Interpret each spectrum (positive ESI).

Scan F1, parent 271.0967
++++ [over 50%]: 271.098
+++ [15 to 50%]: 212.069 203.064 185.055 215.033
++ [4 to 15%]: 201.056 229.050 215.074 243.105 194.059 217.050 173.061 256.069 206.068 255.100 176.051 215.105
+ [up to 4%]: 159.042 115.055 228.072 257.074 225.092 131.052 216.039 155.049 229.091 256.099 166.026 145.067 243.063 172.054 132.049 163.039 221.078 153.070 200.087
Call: The ion is C16H15O4+. A better scan would help confirm this. RT 9.2 min.

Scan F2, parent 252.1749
++++ [over 50%]: 252.175 [C18H22N+ (precursor)]
+++ [15 to 50%]: 196.112 [C14H14N+ loss of C4H8] 181.089 [C13H11N+•] 180.080 [C13H10N+ loss of C5H12]
++ [4 to 15%]: 182.093 197.117 236.142 168.079 235.132 184.112 [C13H14N+ loss of C5H8] 167.072 195.103 183.102 221.117
+ [up to 4%]: 220.113 250.161 234.128 222.124 194.099 203.061 178.070 155.086 [C12H11+ loss of C6H11N] 192.080 219.106 237.151 208.109 128.055 166.067 141.071 205.084 154.073 198.120 233.090
Call: C18H22N+; most likely C18H21N as [M+H]+. No structure assigned. Likely class: Indoles and derivatives. RT 9.3 min.

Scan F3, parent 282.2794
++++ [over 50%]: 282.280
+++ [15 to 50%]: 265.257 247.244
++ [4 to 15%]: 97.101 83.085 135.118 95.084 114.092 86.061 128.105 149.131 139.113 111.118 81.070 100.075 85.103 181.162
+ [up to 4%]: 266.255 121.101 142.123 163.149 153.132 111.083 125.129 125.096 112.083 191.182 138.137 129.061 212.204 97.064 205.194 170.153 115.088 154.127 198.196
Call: The ion is C18H36NO+. A better scan would help confirm this. RT 9.3 min.

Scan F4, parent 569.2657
++++ [over 50%]: 272.055 [C14H10NO5+] 523.223 [C32H31N2O5+ loss of C2H6O] 252.175 [C18H22N+]
+++ [15 to 50%]: 569.264 [C34H37N2O6+ (precursor)] 244.062 [C13H10NO4+] 273.060 524.222
++ [4 to 15%]: 253.179 201.040 [C8H9O6+] 274.070 [C14H12NO5+] 245.063 250.161 196.114 194.095 345.239 182.097 [C13H12N+]
+ [up to 4%]: 181.091 338.105 567.251 180.079 246.066 236.141 251.161 550.257 195.104 184.111 237.151 231.051 229.039 168.079 313.151 243.174
Call: Tentative composition C34H37N2O6+. RT 9.4 min.

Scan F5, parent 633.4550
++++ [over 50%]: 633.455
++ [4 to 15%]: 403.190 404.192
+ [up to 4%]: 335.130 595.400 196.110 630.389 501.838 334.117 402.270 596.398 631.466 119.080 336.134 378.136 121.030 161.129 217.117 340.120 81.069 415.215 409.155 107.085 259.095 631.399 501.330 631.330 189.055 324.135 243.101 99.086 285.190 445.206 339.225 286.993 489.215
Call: Fragments with one fitting formula: 161.129 C7H17N2O2+, 107.085 C8H11+. RT 9.4 min.

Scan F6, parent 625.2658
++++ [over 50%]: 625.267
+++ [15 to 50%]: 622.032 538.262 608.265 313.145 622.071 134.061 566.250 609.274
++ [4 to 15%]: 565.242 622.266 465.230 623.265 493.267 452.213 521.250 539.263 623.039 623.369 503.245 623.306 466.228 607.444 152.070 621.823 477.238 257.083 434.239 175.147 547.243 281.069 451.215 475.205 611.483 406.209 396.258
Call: Tentative composition C35H37N4O7+. A better scan would help confirm this. RT 9.4 min.

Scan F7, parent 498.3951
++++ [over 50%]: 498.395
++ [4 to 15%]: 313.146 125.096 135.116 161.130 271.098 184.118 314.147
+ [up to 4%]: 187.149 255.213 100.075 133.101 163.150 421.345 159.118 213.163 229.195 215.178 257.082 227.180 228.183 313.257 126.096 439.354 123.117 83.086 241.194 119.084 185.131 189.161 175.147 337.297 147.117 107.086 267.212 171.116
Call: Tentative composition C32H52NO3+. A better scan would help confirm this. RT 9.4 min.

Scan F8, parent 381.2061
++++ [over 50%]: 313.144 [C19H21O4+ loss of C5H8]
+++ [15 to 50%]: 257.082 [C15H13O4+] 314.148
++ [4 to 15%]: 271.097 [C16H15O4+] 379.278 381.202 [C24H29O4+ (precursor)] 215.033 229.088 203.033 333.245 243.102 [C15H15O3+] 215.072
+ [up to 4%]: 259.095 201.056 229.049 258.085 187.037 173.061 245.078 297.110 123.117 255.102 315.233 334.243 285.149 239.068 201.091 135.118 272.104
Call: C24H29O4+; most likely C24H28O4 as [M+H]+. No structure assigned. Likely class: Coumarins and derivatives. RT 9.4 min.
Ranked candidates for C24H28O4 [M+H]+: Ponfolin, C=CC(C)(C)Oc1c2c(c(C(C)(C)C=C)c3oc(=O)ccc13)OC(C)(C)C=C2: 48%; Clausarin, C=CC(C)(C)c1cc2c(O)c3c(c(C(C)(C)C=C)c2oc1=O)OC(C)(C)C=C3: 6%; none of these: 46%

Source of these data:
Organism or sample type: Citrus sinensis
MS platform: maXis 4G
Preparation in this study: Leaves extracted with ethanol; LC-MS on a maXis 4G QTOF mass spectrometer.
Method: maXis 4G LC-MS
Material: leaf
Extract: ethanol
Study: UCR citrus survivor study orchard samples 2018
